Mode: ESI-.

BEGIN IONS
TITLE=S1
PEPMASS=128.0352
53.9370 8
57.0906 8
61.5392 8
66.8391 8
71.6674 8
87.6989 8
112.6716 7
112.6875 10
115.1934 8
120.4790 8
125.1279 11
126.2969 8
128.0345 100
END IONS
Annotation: Tentative composition C5H6NO3-. This scan alone may not settle the call. tR 9.3 min. Collision energy 35.

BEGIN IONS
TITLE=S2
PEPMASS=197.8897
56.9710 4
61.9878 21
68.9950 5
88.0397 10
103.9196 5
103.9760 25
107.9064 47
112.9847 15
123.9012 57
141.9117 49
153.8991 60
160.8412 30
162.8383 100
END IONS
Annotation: Reads as inorganic or metal-containing ion. Estimated probability 0.80. tR 9.3 min. Collision energy 35.

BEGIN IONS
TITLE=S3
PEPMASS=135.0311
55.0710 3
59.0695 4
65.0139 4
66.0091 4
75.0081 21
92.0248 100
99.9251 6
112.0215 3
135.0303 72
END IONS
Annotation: Tentative formulas, best first: C5H3N4O- (score 0.62, explains 53%). If C5H3N4O-: peaks explained: 92.0248 C4H2N3-, 65.0139 C3HN2-. Precursor loses HNCO to 92.0248. The spectrum may be mixed. tR 9.3 min. Collision energy 35.

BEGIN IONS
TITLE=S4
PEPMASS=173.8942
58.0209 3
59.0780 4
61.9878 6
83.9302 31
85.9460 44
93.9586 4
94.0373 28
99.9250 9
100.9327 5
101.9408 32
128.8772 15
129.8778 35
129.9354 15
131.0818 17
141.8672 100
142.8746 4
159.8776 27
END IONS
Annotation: Reads as inorganic or metal-containing ion. Estimated probability 0.80. tR 9.3 min. Collision energy 35.

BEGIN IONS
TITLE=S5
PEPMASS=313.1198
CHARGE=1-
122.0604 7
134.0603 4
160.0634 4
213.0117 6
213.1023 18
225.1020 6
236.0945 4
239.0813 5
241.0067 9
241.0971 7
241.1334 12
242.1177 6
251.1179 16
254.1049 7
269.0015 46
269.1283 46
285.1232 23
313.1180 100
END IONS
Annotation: Ion formula C17H17N2O4-; adduct and structure open. Estimated probability 0.92. tR 9.3 min. Collision energy 35.
Assigned peaks: 122.0604 C7H8NO-; 134.0603 C8H8NO-; 213.1023 C13H13N2O-; 225.1020 C14H13N2O-; 239.0813 C14H11N2O2-; 241.0971 C14H13N2O2-; 241.1334 C15H17N2O-; 242.1177 C15H16NO2-; 251.1179 C16H15N2O-; 254.1049 C15H14N2O2-•; 269.1283 C16H17N2O2-; 285.1232 C16H17N2O3-; 313.1180 precursor

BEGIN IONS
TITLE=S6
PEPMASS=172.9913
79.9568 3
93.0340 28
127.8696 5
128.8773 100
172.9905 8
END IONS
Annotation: Ion formula C6H5O4S-; adduct and structure open. Much of the strong signal is not assigned to this ion. The spectrum may be mixed. tR 9.3 min. Collision energy 35.

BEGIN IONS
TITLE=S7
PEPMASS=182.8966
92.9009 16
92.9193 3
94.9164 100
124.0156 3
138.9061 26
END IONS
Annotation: Reads as inorganic or metal-containing ion. Estimated probability 0.80. tR 9.3 min. Collision energy 35.

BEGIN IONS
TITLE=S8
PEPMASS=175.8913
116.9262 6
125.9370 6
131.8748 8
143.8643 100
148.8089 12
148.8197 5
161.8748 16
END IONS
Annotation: Reads as inorganic or metal-containing ion. Estimated probability 0.65. tR 9.3 min. Collision energy 35.

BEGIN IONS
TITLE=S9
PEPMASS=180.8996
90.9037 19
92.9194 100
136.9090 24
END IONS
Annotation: Reads as inorganic or metal-containing ion. Estimated probability 0.80. tR 9.3 min. Collision energy 35.

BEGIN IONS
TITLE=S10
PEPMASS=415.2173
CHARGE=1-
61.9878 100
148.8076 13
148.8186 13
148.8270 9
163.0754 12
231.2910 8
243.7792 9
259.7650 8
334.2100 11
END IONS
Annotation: Tentative composition C20H32NO8-. What was isolated is the M+1 isotope of that ion. Estimated probability 0.88. tR 9.4 min. Collision energy 35.

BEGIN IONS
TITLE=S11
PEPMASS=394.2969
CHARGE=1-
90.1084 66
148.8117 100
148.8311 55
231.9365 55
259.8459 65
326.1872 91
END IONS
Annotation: Tentative composition C23H40NO4-. Much of the strong signal is not assigned to this ion. tR 9.5 min. Collision energy 35.

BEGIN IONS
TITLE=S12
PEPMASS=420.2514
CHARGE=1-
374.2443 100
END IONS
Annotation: Ion formula C22H34N3O5-; adduct and structure open. This scan alone may not settle the call. Estimated probability 0.96. tR 9.5 min. Collision energy 35.
Assigned peaks: 374.2443 C21H32N3O3-

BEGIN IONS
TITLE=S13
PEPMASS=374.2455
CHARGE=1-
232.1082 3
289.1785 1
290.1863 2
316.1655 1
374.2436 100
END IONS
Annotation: Tentatively CC(C)(C)C(=O)Nc1cc(NC(=O)C(C)(C)C)cc(NC(=O)C(C)(C)C)c1 or a related isomer (C21H33N3O3, [M-H]-). Estimated probability 0.51. tR 9.5 min. Collision energy 35.
Ranked candidates for C21H33N3O3 [M-H]-: CC(C)(C)C(=O)Nc1cc(NC(=O)C(C)(C)C)cc(NC(=O)C(C)(C)C)c1: 0.38; CC(C)(C)C(=O)Nc1ccc(NC(=O)C(C)(C)C)c(NC(=O)C(C)(C)C)c1: 0.03; other: 0.59
Assigned peaks: 232.1082 C12H14N3O2-; 289.1785 C18H25O3-; 290.1863 C16H24N3O2-; 316.1655 C17H22N3O3-; 374.2436 precursor

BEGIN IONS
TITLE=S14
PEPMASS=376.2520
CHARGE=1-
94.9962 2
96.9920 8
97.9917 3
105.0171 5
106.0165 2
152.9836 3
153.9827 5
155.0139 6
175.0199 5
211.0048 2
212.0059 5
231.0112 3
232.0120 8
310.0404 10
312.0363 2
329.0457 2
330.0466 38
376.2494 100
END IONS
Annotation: Tentative composition C21H32N3O3-. What was isolated is the M+2 isotope of that ion. tR 9.5 min. Collision energy 35.

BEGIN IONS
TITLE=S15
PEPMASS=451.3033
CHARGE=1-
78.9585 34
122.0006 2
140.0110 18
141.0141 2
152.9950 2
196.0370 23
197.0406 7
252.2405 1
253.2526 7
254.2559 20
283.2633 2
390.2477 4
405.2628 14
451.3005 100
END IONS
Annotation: Ion formula C22H45NO6P-; adduct and structure open. What was isolated is the M+1 isotope of that ion. Estimated probability 0.95. tR 9.6 min. Collision energy 35.

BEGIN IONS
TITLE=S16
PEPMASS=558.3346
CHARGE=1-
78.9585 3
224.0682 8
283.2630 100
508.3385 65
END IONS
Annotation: Likely the lipid LPC 18:0 (C26H54NO7P, [M+Cl]-). Estimated probability 0.86. tR 9.7 min. Collision energy 35.
Assigned peaks: 283.2630 C18H35O2-

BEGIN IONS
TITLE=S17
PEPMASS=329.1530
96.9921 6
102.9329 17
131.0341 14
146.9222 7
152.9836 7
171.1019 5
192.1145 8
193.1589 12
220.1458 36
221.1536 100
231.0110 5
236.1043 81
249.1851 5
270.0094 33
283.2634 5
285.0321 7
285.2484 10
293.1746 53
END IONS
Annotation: Tentative composition C17H26ClO4-. Estimated probability 0.71. tR 9.7 min. Collision energy 35.
Assigned peaks: 96.9921 C4HO3-; 131.0341 C5H7O4-; 171.1019 C9H15O3-; 193.1589 C13H21O-; 220.1458 C14H20O2-•; 221.1536 C14H21O2-; 249.1851 C16H25O2-; 293.1746 C17H25O4-

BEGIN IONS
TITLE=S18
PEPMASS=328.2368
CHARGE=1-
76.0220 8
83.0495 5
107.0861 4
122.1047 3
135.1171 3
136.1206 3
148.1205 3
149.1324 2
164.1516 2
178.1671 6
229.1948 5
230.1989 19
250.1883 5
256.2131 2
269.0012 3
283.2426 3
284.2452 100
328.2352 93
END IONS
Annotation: Ion formula C22H31O2-; adduct and structure open. What was isolated is the M+1 isotope of that ion. tR 9.7 min. Collision energy 35.

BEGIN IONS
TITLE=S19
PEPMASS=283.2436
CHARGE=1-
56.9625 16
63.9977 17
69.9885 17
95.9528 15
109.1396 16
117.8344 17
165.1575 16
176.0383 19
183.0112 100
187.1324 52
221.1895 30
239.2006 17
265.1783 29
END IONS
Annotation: Tentative composition C21H31-. Possibly formed in the source. tR 9.7 min. Collision energy 35.

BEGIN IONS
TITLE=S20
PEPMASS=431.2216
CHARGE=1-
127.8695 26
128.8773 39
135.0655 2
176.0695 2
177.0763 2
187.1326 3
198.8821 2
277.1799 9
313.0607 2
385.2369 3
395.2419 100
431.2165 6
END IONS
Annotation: Tentative composition C22H36ClO6-. This scan alone may not settle the call. Estimated probability 0.79. tR 9.8 min. Collision energy 35.
Assigned peaks: 277.1799 C17H25O3-; 395.2419 C22H35O6-; 431.2165 precursor

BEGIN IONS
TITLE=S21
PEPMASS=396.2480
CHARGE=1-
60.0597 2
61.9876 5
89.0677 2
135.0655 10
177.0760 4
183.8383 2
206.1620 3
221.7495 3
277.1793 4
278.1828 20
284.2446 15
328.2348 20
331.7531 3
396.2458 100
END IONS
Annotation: Ion formula C22H35O6-; adduct and structure open. What was isolated is the M+1 isotope of that ion. tR 9.8 min. Collision energy 35.

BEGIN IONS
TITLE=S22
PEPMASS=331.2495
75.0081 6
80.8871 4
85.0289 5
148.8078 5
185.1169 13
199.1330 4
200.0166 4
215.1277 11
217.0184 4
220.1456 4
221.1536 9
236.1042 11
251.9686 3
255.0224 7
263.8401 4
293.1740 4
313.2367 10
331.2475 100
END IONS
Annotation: Tentative composition C18H35O5-. tR 9.8 min. Collision energy 35.

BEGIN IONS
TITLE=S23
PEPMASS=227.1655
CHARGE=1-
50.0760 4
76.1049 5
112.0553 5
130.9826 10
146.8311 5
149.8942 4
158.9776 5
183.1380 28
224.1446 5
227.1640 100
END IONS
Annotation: Ion formula C13H23O3-; adduct and structure open. tR 9.8 min. Collision energy 35.

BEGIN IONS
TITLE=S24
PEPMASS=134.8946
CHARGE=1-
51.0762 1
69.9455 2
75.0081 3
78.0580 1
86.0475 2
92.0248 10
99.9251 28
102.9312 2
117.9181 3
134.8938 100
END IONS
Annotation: Reads as inorganic or metal-containing ion. Estimated probability 0.80. tR 9.8 min. Collision energy 35.

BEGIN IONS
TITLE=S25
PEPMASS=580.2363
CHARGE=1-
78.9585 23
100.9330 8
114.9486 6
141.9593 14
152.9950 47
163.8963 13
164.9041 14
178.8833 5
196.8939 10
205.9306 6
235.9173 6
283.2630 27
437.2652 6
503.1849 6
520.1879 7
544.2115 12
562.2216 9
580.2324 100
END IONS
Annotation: Precursor loses H2O to 562.2216, 2 H2O to 544.2115. tR 9.8 min. Collision energy 35.

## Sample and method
Sample origin: Homo sapiens
Instrument: Thermo Fusion Tribrid Orbitrap
Preparation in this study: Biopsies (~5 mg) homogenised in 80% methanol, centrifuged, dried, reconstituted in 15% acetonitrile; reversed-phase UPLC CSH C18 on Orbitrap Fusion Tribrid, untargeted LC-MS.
Treatment: none (non-IBD control)
Material: colon biopsy
Clinical group: non-IBD control
Run details: sample source: Biopsy; chromatography: Reversed phase; ACQUITY UPLC CSH C18 (100 x 1 mm, 1.7 um)
Study: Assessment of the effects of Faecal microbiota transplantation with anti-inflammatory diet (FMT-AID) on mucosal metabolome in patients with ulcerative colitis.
